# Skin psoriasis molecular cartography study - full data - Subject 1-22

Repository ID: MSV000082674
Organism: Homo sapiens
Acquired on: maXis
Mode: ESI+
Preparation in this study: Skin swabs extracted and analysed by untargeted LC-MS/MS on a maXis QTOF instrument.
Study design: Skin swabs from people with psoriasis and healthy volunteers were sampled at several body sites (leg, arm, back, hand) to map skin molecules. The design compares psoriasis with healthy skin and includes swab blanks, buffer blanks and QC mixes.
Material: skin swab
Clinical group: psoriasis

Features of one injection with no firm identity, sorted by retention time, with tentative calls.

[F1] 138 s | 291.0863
# MAJOR (20-100%)
123.0446 [C7H7O2+ (loss of C8H8O4)] 139.0393 [C7H7O3+ (loss of C8H8O3)] 147.0413 151.0417 165.0517 291.0840 [precursor]
# MODERATE (5-20%)
124.0450 183.0590 189.0588 207.0630 235.0458 249.0750 [C13H13O5+ (loss of C2H2O)] 251.0110 253.1464 274.0803
Identity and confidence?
[M+H]+ of C15H14O6; a weak lead is epicatechin, Oc1cc(O)c2c(c1)OC(c1ccc(O)c(O)c1)C(O)C2 or something close to it. Likely class: Flavonoids. This scan alone may not settle the call.
Chance of each structure for C15H14O6 [M+H]+: epicatechin, Oc1cc(O)c2c(c1)OC(c1ccc(O)c(O)c1)C(O)C2: 0.19; 3`,4,4`,5,7-Pentahydroxyflavan, Oc1cc(O)c2c(c1)OC(c1ccc(O)c(O)c1)CC2O: 0.04; 2-(2,3-dihydroxyphenyl)-3,4-dihydro-2H-chromene-3,5,7-triol, Oc1cc(O)c2c(c1)OC(c1cccc(O)c1O)C(O)C2: 0.04; none of these: 0.73

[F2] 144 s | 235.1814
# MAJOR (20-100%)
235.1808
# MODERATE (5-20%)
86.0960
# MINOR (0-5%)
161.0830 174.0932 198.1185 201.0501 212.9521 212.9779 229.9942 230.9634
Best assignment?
Tentative composition C14H23N2O+.

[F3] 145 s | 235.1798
# MAJOR (20-100%)
235.1809 [precursor]
# MODERATE (5-20%)
86.0952 [C5H12N+ (loss of C9H11NO)]
# MINOR (0-5%)
99.9889 200.0676 212.9686 217.1082 219.1038
What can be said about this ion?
C14H23N2O+; most likely C14H22N2O as [M+H]+. No structure assigned. Likely class: Benzene and substituted derivatives.

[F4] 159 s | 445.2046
# MAJOR (20-100%)
265.1429 [C15H21O4+ (loss of C6H12O6)]
# MODERATE (5-20%)
97.0252 125.0308 159.0806 [C11H11O+] 159.1210 160.0844 167.1037 171.1192 193.0835 199.1110 [C14H15O+] 202.1379 225.0396 [C10H9O6+] 229.1280 247.1344 [C15H19O3+ (loss of C6H14O7)] 248.1295 260.1632 266.1390 268.1567 307.1916 [C18H27O4+ (loss of C3H6O6)] 350.0508 368.1061 401.3712
What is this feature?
[M+H]+ of C21H32O10; a weak lead is dihydrophaseic acid 4-O-glucoside, CC(C=CC1(O)C2(C)COC1(C)CC(OC1OC(CO)C(O)C(O)C1O)C2)=CC(=O)O or something close to it.
Chance of each structure for C21H32O10 [M+H]+: dihydrophaseic acid 4-O-glucoside, CC(C=CC1(O)C2(C)COC1(C)CC(OC1OC(CO)C(O)C(O)C1O)C2)=CC(=O)O: 0.52; none of these: 0.48

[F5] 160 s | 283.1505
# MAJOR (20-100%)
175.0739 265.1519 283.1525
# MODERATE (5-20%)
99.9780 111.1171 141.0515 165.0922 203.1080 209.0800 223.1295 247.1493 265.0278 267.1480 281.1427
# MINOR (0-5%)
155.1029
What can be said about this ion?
Losses from the precursor: C2H4O2 to 223.1295. Fragments with one fitting formula: 111.1171 C8H15+.

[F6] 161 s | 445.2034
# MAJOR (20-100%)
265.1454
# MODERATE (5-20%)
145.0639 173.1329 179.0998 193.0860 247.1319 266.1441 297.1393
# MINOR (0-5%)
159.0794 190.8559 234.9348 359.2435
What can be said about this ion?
The ion is C21H33O10+. This scan alone may not settle the call.

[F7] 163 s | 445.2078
# MAJOR (20-100%)
247.1339 [C15H19O3+ (loss of C6H14O7)] 265.1431 [C15H21O4+ (loss of C6H12O6)] 266.1462
# MODERATE (5-20%)
217.1241 235.1328 [C14H19O3+] 248.1349 283.1494
# MINOR (0-5%)
187.1084 193.0878
Identity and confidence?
[M+H]+ of C21H32O10; a weak lead is dihydrophaseic acid 4-O-glucoside, CC(C=CC1(O)C2(C)COC1(C)CC(OC1OC(CO)C(O)C(O)C1O)C2)=CC(=O)O or something close to it. This scan alone may not settle the call.
Chance of each structure for C21H32O10 [M+H]+: dihydrophaseic acid 4-O-glucoside, CC(C=CC1(O)C2(C)COC1(C)CC(OC1OC(CO)C(O)C(O)C1O)C2)=CC(=O)O: 0.40; none of these: 0.60

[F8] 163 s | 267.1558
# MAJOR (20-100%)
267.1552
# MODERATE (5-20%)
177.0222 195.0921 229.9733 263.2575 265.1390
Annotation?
The ion is C13H24NaO4+. This scan alone may not settle the call.

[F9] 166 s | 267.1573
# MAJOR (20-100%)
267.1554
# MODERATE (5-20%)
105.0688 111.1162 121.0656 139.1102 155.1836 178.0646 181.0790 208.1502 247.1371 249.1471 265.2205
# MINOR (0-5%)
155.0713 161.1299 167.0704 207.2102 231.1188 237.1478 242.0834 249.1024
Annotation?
Losses from the precursor: H2O to 249.1471, CH2O to 237.1478. Fragments with one fitting formula: 111.1162 C8H15+.

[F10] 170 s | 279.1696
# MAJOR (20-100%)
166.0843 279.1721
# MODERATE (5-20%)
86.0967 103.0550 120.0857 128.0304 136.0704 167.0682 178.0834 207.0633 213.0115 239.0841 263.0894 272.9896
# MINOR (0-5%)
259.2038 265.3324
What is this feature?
C15H23N2O3+; most likely C15H22N2O3 as [M+H]+. No structure assigned.

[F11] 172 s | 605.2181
# MAJOR (20-100%)
237.0096 [C3H9O12+] 605.2247 [precursor]
# MODERATE (5-20%)
205.0826 [C10H14NaO3+] 229.1202 [C13H18NaO2+] 230.1153 231.0766 [C15H12NaO+] 251.0944 255.1069 [C9H19O8+] 305.1328 [C24H17+] 323.1420 335.1414 381.1999 430.2216 [C21H34O9+•] 456.2570 484.9833 493.1947 [C21H33O13+ (loss of C7H5Na)] 493.2367 518.2570 521.1475 590.1810 603.1494
# MINOR (0-5%)
437.0992
Annotation?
Tentative composition C28H38NaO13+. This scan alone may not settle the call.

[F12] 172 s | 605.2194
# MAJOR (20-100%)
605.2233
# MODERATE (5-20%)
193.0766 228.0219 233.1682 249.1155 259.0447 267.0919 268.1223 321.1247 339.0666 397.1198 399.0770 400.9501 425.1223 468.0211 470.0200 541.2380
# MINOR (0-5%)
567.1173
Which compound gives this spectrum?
Tentative composition C28H38NaO13+. This scan alone may not settle the call.

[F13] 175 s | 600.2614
# MAJOR (20-100%)
125.0710 249.1129 [C14H17O4+] 267.1163 [C21H15+] 268.1254 [C21H16+•]
# MODERATE (5-20%)
163.0812 167.0679 237.0533 [C15H9O3+] 249.2444 250.1093 251.1228 283.1240 315.0406 339.1136 376.9669 386.1311 [C13H24NO12+] 396.8596 441.1745 [C21H29O10+ (loss of C7H13NO3)] 501.1507 [C21H27NO13+•] 543.9645 564.2361 597.2601 598.2461
Annotation?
Likely Lyoniresinol 9'-glucoside, COc1cc(C2c3c(cc(OC)c(O)c3OC)CC(CO)C2COC2OC(CO)C(O)C(O)C2O)cc(OC)c1O or a close isomer (C28H38O13, [M+NH4]+). Likely class: Lignan glycosides.
Chance of each structure for C28H38O13 [M+NH4]+: Lyoniresinol 9'-glucoside, COc1cc(C2c3c(cc(OC)c(O)c3OC)CC(CO)C2COC2OC(CO)C(O)C(O)C2O)cc(OC)c1O: 0.34; Lyoniresinol 9-glucoside, COc1cc(C2c3c(cc(OC)c(O)c3OC)CC(COC3OC(CO)C(O)C(O)C3O)C2CO)cc(OC)c1O: 0.10; COc1cc(C2c3c(cc(OC)c(OC)c3O)CC(COC3OC(CO)C(O)C(O)C3O)C2CO)cc(O)c1OC: 0.05; none of these: 0.51

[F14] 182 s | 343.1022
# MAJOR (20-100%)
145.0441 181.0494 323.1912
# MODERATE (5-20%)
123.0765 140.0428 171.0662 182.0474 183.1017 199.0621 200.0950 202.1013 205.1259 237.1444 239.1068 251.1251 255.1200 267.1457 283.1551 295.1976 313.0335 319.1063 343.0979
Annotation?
The ion is C15H19O9+. This scan alone may not settle the call. Some main peaks are unassigned, so the spectrum may be mixed.

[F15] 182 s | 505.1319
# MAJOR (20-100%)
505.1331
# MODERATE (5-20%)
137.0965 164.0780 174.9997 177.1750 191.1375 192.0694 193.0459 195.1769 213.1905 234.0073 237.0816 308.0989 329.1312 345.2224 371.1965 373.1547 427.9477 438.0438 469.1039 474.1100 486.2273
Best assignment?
Tentative composition C22H26NaO12+. This scan alone may not settle the call.

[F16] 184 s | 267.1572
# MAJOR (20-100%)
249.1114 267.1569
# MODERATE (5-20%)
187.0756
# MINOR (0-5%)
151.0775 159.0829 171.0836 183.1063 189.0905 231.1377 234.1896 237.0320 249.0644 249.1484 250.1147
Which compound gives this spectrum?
The ion is C15H23O4+. This scan alone may not settle the call.

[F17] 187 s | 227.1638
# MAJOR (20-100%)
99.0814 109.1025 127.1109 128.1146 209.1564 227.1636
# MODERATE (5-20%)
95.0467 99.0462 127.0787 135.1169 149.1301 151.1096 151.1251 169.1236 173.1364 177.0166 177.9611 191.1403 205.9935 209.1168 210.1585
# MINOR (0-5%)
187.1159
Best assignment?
C13H23O3+; most likely C13H22O3 as [M+H]+. No structure assigned.

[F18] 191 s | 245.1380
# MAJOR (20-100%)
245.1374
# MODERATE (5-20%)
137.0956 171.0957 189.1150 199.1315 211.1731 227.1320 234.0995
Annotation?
Tentative composition C12H21O5+. This scan alone may not settle the call.

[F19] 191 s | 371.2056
# MAJOR (20-100%)
133.0999 [C10H13+] 137.0940 191.1427 [C13H19O+ (loss of C6H12O6)] 192.1393 209.1520 [C13H21O2+ (loss of C6H10O5)]
# MODERATE (5-20%)
97.0311 134.1139 157.0120 [C6H5O5+] 165.1360 200.1558 [C15H20+•] 210.1586 231.0652 237.0773 268.9850 271.1746 291.1622 309.1707 [C17H25O5+ (loss of C2H6O2)] 332.1734 337.1072 351.9567 354.1757 369.2110
Identity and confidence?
Tentative composition C19H31O7+.

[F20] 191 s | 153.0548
# MAJOR (20-100%)
153.0548 [precursor]
# MODERATE (5-20%)
121.0281 [C7H5O2+ (loss of CH4O)] 122.0290
# MINOR (0-5%)
124.0975
What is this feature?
C8H9O3+; most likely C8H8O3 as [M+H]+. No structure assigned.
Chance of each structure for C8H8O3 [M+H]+: Methyl salicylate, COC(=O)c1ccccc1O: 0.37; none of these: 0.63

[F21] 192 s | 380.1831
# MAJOR (20-100%)
248.1400 [C13H18N3O2+ (*n1ccc2ncc(CC(=O)CCCCC)n2c1=O)] 249.1404 380.1818 [precursor]
# MODERATE (5-20%)
95.0842 [C7H11+] 132.0956 136.0886 165.0529 185.0558 [C7H9N2O4+ (loss of C11H17NO2)] 225.2213 245.1370 [C12H21O5+ (loss of C6H5N3O)] 247.2086 271.1573 320.1250 [C15H18N3O5+ (loss of C3H8O)]
What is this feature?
Likely CCCCCC(=O)Cc1cnc2ccn(C3OC(CO)C(O)C3O)c(=O)n12 (C18H25N3O6, [M+H]+). Likely class: Pyrimidine nucleosides. This scan alone may not settle the call.
Chance of each structure for C18H25N3O6 [M+H]+: CCCCCC(=O)Cc1cnc2ccn(C3OC(CO)C(O)C3O)c(=O)n12: 0.71; none of these: 0.29

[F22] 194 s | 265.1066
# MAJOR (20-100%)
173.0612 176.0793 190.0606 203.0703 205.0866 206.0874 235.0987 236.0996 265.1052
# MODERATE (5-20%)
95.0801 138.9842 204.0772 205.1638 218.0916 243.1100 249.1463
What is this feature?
The ion is C14H17O5+. This scan alone may not settle the call.
